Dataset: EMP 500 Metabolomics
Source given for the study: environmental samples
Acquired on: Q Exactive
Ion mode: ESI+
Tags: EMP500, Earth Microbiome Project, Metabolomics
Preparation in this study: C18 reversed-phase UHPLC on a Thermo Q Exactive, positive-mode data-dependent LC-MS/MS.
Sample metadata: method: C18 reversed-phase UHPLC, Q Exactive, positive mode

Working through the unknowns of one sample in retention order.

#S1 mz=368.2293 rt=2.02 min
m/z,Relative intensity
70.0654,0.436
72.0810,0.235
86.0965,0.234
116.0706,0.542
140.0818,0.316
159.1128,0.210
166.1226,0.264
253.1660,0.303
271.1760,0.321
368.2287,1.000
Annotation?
Tentative composition C16H34NO8+. A better scan would help confirm this. (p = 0.73).
Peak assignments: 166.1226 = C10H16NO+; 253.1660 = C14H23NO3+•; 368.2287 = C16H34NO8+ precursor

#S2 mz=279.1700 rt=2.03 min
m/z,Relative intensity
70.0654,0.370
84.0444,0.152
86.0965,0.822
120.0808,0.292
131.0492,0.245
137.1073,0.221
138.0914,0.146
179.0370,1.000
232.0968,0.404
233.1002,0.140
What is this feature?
Ion formula C15H23N2O3+; adduct and structure open. Likely class: Carboxylic acids and derivatives. A better scan would help confirm this. (p = 0.97).
Peak assignments: 70.0654 = C4H8N+; 84.0444 = C4H6NO+; 86.0965 = C5H12N+; 120.0808 = C8H10N+; 131.0492 = C9H7O+; 137.1073 = C8H13N2+; 138.0914 = C8H12NO+

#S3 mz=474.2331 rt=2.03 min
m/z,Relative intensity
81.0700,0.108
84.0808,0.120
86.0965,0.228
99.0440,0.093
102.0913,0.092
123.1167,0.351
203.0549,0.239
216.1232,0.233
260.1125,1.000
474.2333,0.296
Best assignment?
Tentative composition C22H36NO10+. (p = 0.70).
Peak assignments: 81.0700 = C6H9+; 84.0808 = C5H10N+; 86.0965 = C5H12N+; 99.0440 = C5H7O2+; 102.0913 = C5H12NO+; 123.1167 = C9H15+; 203.0549 = C8H11O6+; 216.1232 = C10H18NO4+; 260.1125 = C11H18NO6+; 474.2333 = C22H36NO10+ precursor

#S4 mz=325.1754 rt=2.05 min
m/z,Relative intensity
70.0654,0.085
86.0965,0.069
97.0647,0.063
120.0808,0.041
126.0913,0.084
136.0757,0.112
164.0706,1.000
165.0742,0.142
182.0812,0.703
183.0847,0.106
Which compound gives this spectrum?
Tentative composition C16H25N2O5+. This ion alone may not settle the call. (p = 0.61).
Peak assignments: 70.0654 = C4H8N+; 86.0965 = C5H12N+; 97.0647 = C6H9O+; 120.0808 = C8H10N+; 126.0913 = C7H12NO+; 136.0757 = C8H10NO+; 164.0706 = C9H10NO2+; 182.0812 = C9H12NO3+

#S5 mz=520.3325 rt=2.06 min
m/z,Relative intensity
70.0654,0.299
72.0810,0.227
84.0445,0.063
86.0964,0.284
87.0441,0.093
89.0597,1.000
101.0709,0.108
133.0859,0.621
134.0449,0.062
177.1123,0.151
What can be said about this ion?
Tentative composition C22H50NO12+. (p = 0.81).
Peak assignments: 87.0441 = C4H7O2+; 89.0597 = C4H9O2+; 133.0859 = C6H13O3+; 177.1123 = C8H17O4+

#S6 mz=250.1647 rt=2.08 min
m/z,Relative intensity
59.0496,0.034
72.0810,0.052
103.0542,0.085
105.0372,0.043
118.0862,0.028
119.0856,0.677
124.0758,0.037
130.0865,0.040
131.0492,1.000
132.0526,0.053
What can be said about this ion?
Tentatively the lipid MG 8:1;O (C11H20O5, [M+NH4]+). A better scan would help confirm this. (p = 0.61).
Peak assignments: 103.0542 = C8H7+; 119.0856 = C9H11+; 131.0492 = C9H7O+

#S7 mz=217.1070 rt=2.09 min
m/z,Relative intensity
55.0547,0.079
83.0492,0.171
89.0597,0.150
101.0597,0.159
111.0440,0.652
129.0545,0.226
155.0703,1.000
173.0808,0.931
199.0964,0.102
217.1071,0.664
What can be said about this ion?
Tentatively Lactone G (AA-DEG), O=C1CCCCC(=O)OCCOCCO1 (C10H16O5, [M+H]+). (p = 0.63).
Possible structures for C10H16O5 [M+H]+ (probability): Lactone G (AA-DEG), O=C1CCCCC(=O)OCCOCCO1 (0.63); not listed (0.37)
Peak assignments: 55.0547 = C4H7+; 83.0492 = C5H7O+; 89.0597 = C4H9O2+; 101.0597 = C5H9O2+; 111.0440 = C6H7O2+; 129.0545 = C6H9O3+ (loss of C4H8O2); 155.0703 = C8H11O3+ (loss of C2H6O2); 173.0808 = C8H13O4+ (loss of C2H4O); 199.0964 = C10H15O4+ (loss of H2O); 217.1071 = C10H17O5+ precursor

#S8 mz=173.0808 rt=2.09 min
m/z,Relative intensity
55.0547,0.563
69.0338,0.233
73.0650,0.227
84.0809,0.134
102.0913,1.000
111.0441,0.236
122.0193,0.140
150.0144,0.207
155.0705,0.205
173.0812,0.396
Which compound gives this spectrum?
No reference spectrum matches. Formula: undetermined. Neutral losses: H2O to 155.0705. Fragments with one fitting formula: 155.0705 C8H11O3+, 111.0441 C6H7O2+, 73.0650 C4H9O+, 69.0338 C4H5O+, 55.0547 C4H7+.

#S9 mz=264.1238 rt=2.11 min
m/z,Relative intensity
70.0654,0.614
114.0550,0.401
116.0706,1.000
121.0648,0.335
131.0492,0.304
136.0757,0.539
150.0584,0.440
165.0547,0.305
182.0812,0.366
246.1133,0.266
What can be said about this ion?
Likely formula C14H17NO4 ([M+H]+, ion C14H18NO4+). Likely class: Carboxylic acids and derivatives. (p = 0.74).
Peak assignments: 70.0654 = C4H8N+; 114.0550 = C5H8NO2+; 116.0706 = C5H10NO2+; 121.0648 = C8H9O+; 131.0492 = C9H7O+; 136.0757 = C8H10NO+; 165.0547 = C9H9O3+ (loss of C5H9NO); 182.0812 = C9H12NO3+ (loss of C5H6O); 246.1133 = C14H16NO3+ (loss of H2O)

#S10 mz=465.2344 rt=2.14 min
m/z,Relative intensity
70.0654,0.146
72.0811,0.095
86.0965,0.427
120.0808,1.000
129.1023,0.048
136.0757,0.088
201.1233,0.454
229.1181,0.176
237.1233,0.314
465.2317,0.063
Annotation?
Ion formula C22H33N4O7+; adduct and structure open. A better scan would help confirm this. (p = 0.95).
Peak assignments: 70.0654 = C4H8N+; 72.0811 = C4H10N+; 86.0965 = C5H12N+; 120.0808 = C8H10N+; 129.1023 = C6H13N2O+; 136.0757 = C8H10NO+; 201.1233 = C9H17N2O3+; 229.1181 = C10H17N2O4+; 237.1233 = C12H17N2O3+; 465.2317 = C22H33N4O7+ precursor

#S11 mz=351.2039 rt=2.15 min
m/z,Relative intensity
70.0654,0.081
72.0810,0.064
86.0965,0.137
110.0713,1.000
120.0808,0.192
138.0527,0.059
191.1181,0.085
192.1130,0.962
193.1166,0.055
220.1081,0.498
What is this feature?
Tentative composition C17H27N4O4+. A better scan would help confirm this. (p = 0.69).
Peak assignments: 70.0654 = C4H8N+; 72.0810 = C4H10N+; 86.0965 = C5H12N+; 110.0713 = C5H8N3+; 120.0808 = C8H10N+; 191.1181 = C11H15N2O+; 192.1130 = C10H14N3O+; 220.1081 = C11H14N3O2+

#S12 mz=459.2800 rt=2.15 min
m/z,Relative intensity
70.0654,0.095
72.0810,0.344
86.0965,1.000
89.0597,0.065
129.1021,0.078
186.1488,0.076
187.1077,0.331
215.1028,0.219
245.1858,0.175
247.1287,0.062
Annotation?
Tentatively CCC(C)C(N)C(=O)NC(CC(C)C)C(=O)NC(CC(=O)O)C(=O)NC(C(=O)O)C(C)C or a related isomer (C21H38N4O7, [M+H]+). Likely class: Polypeptides. (p = 0.52).
Peak assignments: 70.0654 = C4H8N+; 72.0810 = C4H10N+; 86.0965 = C5H12N+; 89.0597 = C4H9O2+; 129.1021 = C6H13N2O+; 186.1488 = C10H20NO2+; 187.1077 = C8H15N2O3+; 215.1028 = C9H15N2O4+; 245.1858 = C12H25N2O3+; 247.1287 = C10H19N2O5+

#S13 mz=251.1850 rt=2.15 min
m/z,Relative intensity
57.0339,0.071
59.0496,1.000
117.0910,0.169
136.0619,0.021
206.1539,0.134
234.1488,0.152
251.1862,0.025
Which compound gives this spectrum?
Tentatively Tetrapropylene glycol, CC(O)COC(C)COC(C)COC(C)CO (C12H26O5, [M+H]+). Likely class: Organooxygen compounds. (p = 0.51).
Possible structures for C12H26O5 [M+H]+ (probability): Tetrapropylene glycol, CC(O)COC(C)COC(C)COC(C)CO (0.51); CC(O)COCC(C)OC(C)COCC(C)O (0.07); 1-[2-[2-(2-hydroxypropoxy)propoxy]propoxy]propan-2-ol, CC(O)COCC(C)OCC(C)OCC(C)O (0.06); 3-[3-[3-(3-hydroxypropoxy)propoxy]propoxy]propan-1-ol, OCCCOCCCOCCCOCCCO (0.04); not listed (0.32)
Peak assignments: 57.0339 = C3H5O+; 59.0496 = C3H7O+; 117.0910 = C6H13O2+; 251.1862 = C12H27O5+ precursor

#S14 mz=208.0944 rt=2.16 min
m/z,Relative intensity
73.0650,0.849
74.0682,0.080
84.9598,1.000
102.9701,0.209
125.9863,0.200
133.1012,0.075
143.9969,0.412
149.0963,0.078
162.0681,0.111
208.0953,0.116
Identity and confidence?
Ion formula C9H15NNaO3+; adduct and structure open. This ion alone may not settle the call. Much of the strong signal is not assigned to this ion.

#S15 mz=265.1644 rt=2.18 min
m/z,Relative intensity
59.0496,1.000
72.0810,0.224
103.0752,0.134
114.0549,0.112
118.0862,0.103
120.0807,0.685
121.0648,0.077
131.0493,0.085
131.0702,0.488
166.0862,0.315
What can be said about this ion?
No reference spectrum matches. Formula: undetermined. Fragments with one fitting formula: 120.0807 C8H10N+, 118.0862 C5H12NO2+, 114.0549 C5H8NO2+, 72.0810 C4H10N+, 59.0496 C3H7O+.

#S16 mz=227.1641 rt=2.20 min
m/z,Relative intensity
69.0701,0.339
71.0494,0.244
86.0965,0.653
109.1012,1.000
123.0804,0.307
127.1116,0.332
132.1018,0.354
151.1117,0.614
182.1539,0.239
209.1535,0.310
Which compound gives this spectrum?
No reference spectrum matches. Formula: undetermined. Neutral losses: H2O to 209.1535. Fragments with one fitting formula: 151.1117 C10H15O+, 109.1012 C8H13+, 71.0494 C4H7O+, 69.0701 C5H9+.

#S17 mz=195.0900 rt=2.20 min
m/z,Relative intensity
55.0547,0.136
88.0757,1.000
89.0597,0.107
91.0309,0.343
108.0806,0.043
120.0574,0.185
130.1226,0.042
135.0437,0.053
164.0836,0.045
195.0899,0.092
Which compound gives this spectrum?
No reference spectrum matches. Formula: undetermined. Neutral losses: C2H5NO2 to 120.0574. Fragments with one fitting formula: 89.0597 C4H9O2+, 88.0757 C4H10NO+, 55.0547 C4H7+.

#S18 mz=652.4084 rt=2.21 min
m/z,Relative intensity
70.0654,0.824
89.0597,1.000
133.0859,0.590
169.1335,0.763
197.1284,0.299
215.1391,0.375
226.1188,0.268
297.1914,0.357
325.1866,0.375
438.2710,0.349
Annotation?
Tentative composition C28H62NO15+. (p = 0.58).
Peak assignments: 89.0597 = C4H9O2+; 133.0859 = C6H13O3+; 226.1188 = C12H18O4+•; 297.1914 = C13H29O7+; 325.1866 = C14H29O8+

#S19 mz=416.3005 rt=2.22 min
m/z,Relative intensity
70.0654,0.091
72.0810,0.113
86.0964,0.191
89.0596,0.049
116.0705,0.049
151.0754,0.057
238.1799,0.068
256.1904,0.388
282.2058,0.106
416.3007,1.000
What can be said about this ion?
Tentative composition C22H42NO6+. The call may need more than this one scan. (p = 0.55).
Peak assignments: 151.0754 = C9H11O2+; 238.1799 = C14H24NO2+; 256.1904 = C14H26NO3+; 282.2058 = C16H28NO3+; 416.3007 = C22H42NO6+ precursor

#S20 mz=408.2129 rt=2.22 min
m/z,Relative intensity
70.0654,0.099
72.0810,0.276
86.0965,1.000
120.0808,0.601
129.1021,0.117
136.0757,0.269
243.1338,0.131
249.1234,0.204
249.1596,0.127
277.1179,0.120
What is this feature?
Likely formula C20H29N3O6 ([M+H]+, ion C20H30N3O6+). Likely class: Polypeptides. (p = 0.97).
Possible structures for C20H29N3O6 [M+H]+ (probability): Glu-Leu-Phe, CC(C)CC(NC(=O)C(N)CCC(=O)O)C(=O)NC(Cc1ccccc1)C(=O)O (0.08); Glu-Ile-Phe, CCC(C)C(NC(=O)C(N)CCC(=O)O)C(=O)NC(Cc1ccccc1)C(=O)O (0.03); not listed (0.89)
Peak assignments: 70.0654 = C4H8N+; 72.0810 = C4H10N+; 86.0965 = C5H12N+; 120.0808 = C8H10N+; 129.1021 = C6H13N2O+; 136.0757 = C8H10NO+; 243.1338 = C11H19N2O4+; 249.1234 = C13H17N2O3+; 249.1596 = C14H21N2O2+; 277.1179 = C14H17N2O4+

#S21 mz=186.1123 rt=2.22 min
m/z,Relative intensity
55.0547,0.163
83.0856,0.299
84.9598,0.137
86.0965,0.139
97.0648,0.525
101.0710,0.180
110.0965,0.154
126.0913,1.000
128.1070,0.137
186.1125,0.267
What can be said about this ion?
Likely formula C9H15NO3 ([M+H]+, ion C9H16NO3+). (p = 0.84).
Peak assignments: 55.0547 = C4H7+; 83.0856 = C6H11+; 86.0965 = C5H12N+; 97.0648 = C6H9O+ (loss of C3H7NO2); 110.0965 = C7H12N+ (loss of C2H4O3); 126.0913 = C7H12NO+ (loss of C2H4O2); 128.1070 = C7H14NO+ (loss of C2H2O2); 186.1125 = C9H16NO3+ precursor

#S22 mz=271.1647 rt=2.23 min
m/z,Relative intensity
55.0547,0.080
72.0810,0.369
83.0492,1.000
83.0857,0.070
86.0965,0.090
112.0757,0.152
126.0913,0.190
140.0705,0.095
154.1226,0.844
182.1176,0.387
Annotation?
Likely formula C13H22N2O4 ([M+H]+, ion C13H23N2O4+). Likely class: Carboxylic acids and derivatives. (p = 0.85).
Peak assignments: 55.0547 = C4H7+; 72.0810 = C4H10N+; 83.0492 = C5H7O+; 83.0857 = C6H11+; 86.0965 = C5H12N+; 112.0757 = C6H10NO+; 126.0913 = C7H12NO+; 140.0705 = C7H10NO2+; 154.1226 = C9H16NO+; 182.1176 = C10H16NO2+ (loss of C3H7NO2)

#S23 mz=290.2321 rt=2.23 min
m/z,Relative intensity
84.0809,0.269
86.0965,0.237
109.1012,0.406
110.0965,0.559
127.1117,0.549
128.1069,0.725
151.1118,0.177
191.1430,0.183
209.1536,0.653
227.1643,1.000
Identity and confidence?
Tentative composition C15H32NO4+. (p = 0.85).
Peak assignments: 109.1012 = C8H13+; 127.1117 = C8H15O+; 151.1118 = C10H15O+; 191.1430 = C13H19O+ (loss of C2H13NO3); 209.1536 = C13H21O2+ (loss of C2H11NO2); 227.1643 = C13H23O3+ (loss of C2H9NO)

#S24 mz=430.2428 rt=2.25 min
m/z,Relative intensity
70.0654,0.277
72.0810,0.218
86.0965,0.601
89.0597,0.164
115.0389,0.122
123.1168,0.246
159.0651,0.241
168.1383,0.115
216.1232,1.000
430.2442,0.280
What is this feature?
Tentative composition C21H36NO8+. (p = 0.58).
Possible structures for C21H35NO8 [M+H]+ (probability): CC1(C)CC(OC(=O)CCCC(=O)O)CC(C)(C)N1CCOC(=O)CCCC(=O)O (in silico) (0.14); not listed (0.86)
Peak assignments: 70.0654 = C4H8N+; 72.0810 = C4H10N+; 86.0965 = C5H12N+; 89.0597 = C4H9O2+; 115.0389 = C5H7O3+; 123.1168 = C9H15+; 159.0651 = C7H11O4+; 168.1383 = C10H18NO+; 216.1232 = C10H18NO4+; 430.2442 = C21H36NO8+ precursor

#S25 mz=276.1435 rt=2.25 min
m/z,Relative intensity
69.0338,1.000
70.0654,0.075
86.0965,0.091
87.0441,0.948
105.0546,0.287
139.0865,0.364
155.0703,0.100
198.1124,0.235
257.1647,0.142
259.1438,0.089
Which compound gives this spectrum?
Tentative composition C12H22NO6+. (p = 0.59).
Peak assignments: 69.0338 = C4H5O+; 70.0654 = C4H8N+; 86.0965 = C5H12N+; 87.0441 = C4H7O2+; 105.0546 = C4H9O3+; 155.0703 = C8H11O3+; 198.1124 = C10H16NO3+ (loss of C2H6O3)

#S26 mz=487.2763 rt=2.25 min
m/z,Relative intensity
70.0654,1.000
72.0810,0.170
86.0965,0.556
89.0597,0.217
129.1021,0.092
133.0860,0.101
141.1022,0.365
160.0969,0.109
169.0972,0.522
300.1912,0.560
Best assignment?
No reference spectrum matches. Ranked ion formulas (unconfirmed): C22H39N4O8+ (score 0.18, explains 100%). Fragments with one fitting formula: 160.0969 C7H14NO3+, 133.0860 C6H13O3+, 89.0597 C4H9O2+, 86.0965 C5H12N+, 72.0810 C4H10N+, 70.0654 C4H8N+.

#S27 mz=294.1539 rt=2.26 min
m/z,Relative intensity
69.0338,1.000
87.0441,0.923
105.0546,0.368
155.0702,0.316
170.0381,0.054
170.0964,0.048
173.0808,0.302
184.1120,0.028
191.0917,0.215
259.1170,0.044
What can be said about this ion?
Likely 3R-[3R-(3R-Hydroxybutyryloxy)-butyryloxy)buteric acid, CC(O)CC(=O)OC(C)CC(=O)OC(C)CC(=O)O (C12H20O7, [M+NH4]+). (p = 0.71).
Possible structures for C12H20O7 [M+NH4]+ (probability): 3R-[3R-(3R-Hydroxybutyryloxy)-butyryloxy)buteric acid, CC(O)CC(=O)OC(C)CC(=O)OC(C)CC(=O)O (0.71); 2-[3-(4-hydroxybutanoyloxy)butanoyloxy]butanoic acid, CCC(OC(=O)CC(C)OC(=O)CCCO)C(=O)O (0.04); not listed (0.25)
Peak assignments: 69.0338 = C4H5O+; 87.0441 = C4H7O2+; 105.0546 = C4H9O3+; 155.0702 = C8H11O3+; 173.0808 = C8H13O4+; 191.0917 = C8H15O5+; 259.1170 = C12H19O6+ (loss of H2O + NH3)

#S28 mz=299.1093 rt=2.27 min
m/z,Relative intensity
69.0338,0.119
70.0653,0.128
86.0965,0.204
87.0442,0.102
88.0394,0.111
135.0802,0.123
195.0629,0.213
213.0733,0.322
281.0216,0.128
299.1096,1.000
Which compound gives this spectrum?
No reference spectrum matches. Formula: undetermined. Fragments with one fitting formula: 88.0394 C3H6NO2+, 87.0442 C4H7O2+, 86.0965 C5H12N+, 70.0653 C4H8N+, 69.0338 C4H5O+.

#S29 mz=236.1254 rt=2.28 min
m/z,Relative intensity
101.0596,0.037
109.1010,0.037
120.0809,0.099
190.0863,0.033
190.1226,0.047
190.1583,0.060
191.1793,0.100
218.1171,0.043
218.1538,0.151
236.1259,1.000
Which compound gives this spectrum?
Ion formula C11H19NNaO3+; adduct and structure open. This ion alone may not settle the call.

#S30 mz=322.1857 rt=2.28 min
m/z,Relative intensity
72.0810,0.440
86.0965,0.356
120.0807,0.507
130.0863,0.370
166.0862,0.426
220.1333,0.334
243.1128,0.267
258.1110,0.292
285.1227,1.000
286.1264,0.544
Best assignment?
Tentative composition C14H28NO7+. A better scan would help confirm this. (p = 0.80).
Peak assignments: 72.0810 = C4H10N+; 86.0965 = C5H12N+; 120.0807 = C8H10N+; 130.0863 = C6H12NO2+; 166.0862 = C9H12NO2+; 220.1333 = C13H18NO2+; 258.1110 = C12H18O6+•

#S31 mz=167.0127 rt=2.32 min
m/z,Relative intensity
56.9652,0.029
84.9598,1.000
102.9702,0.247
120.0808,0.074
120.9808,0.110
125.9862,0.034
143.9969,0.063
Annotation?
Likely calcium adduct ion: CaC5H7N2O2+. (p = 0.86)

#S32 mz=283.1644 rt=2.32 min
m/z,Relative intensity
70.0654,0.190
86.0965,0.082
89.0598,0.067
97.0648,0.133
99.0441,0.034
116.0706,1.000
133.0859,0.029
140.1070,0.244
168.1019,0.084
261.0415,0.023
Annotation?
Likely formula C14H22N2O4 ([M+H]+, ion C14H23N2O4+). Likely class: Carboxylic acids and derivatives. (p = 0.81).
Possible structures for C14H22N2O4 [M+H]+ (probability): CCCC=CC(=O)NC(C)C(=O)N1CCCC1C(=O)O (in silico) (0.11); C=CC(=O)NC(C(=O)N1CCCC1C(=O)O)C(C)CC (in silico) (0.03); not listed (0.86)
Peak assignments: 70.0654 = C4H8N+; 86.0965 = C5H12N+; 97.0648 = C6H9O+; 116.0706 = C5H10NO2+; 140.1070 = C8H14NO+; 168.1019 = C9H14NO2+

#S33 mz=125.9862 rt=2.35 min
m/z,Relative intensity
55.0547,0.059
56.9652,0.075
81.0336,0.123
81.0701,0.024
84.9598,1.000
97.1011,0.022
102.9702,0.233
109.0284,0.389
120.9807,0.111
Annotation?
Likely calcium adduct ion: CaC3H4NO2+. (p = 0.65)

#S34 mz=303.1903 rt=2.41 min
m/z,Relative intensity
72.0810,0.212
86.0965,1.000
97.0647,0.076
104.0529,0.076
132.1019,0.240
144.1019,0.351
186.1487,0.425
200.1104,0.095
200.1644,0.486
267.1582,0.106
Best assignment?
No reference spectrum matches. Ranked ion formulas (unconfirmed): C14H27N2O5+ (score 0.24, explains 81%). Fragments with one fitting formula: 144.1019 C7H14NO2+, 86.0965 C5H12N+, 72.0810 C4H10N+.
